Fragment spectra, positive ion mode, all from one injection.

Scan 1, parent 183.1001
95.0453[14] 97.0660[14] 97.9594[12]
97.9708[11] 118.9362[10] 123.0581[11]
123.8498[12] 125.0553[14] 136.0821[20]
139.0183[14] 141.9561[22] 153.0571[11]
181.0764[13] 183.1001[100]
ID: Best ion formula, uncertain: C10H15O3+. This spectrum alone may not be enough to confirm it. Some main peaks are unassigned, so the spectrum may be mixed. RT 60 s.

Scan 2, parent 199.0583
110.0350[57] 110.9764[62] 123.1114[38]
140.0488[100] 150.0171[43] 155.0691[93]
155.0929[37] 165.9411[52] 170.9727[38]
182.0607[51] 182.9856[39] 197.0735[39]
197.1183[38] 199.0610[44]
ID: Best ion formula, uncertain: C9H11O5+. Some main peaks are unassigned, so the spectrum may be mixed. RT 144 s.

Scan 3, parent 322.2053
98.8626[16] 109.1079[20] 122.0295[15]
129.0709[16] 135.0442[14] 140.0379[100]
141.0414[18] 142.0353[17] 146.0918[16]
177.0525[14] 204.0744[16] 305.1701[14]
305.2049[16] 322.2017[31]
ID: Best ion formula, uncertain: C15H32NO4S+. RT 307 s.

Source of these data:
Organism or sample type: Homo sapiens
Acquired on: maXis
Study design: Skin swabs from many body sites of two healthy volunteers were analysed by LC-MS/MS to map the molecular composition of the skin surface in 3D. Beauty products used by the subjects and blanks are also included.
Run details: material: skin swab; clinical group: healthy; method: electrospray ionization (positive), C18 reverse phase, maXis Impact; extract: ethanol-water (1:1)
Dataset: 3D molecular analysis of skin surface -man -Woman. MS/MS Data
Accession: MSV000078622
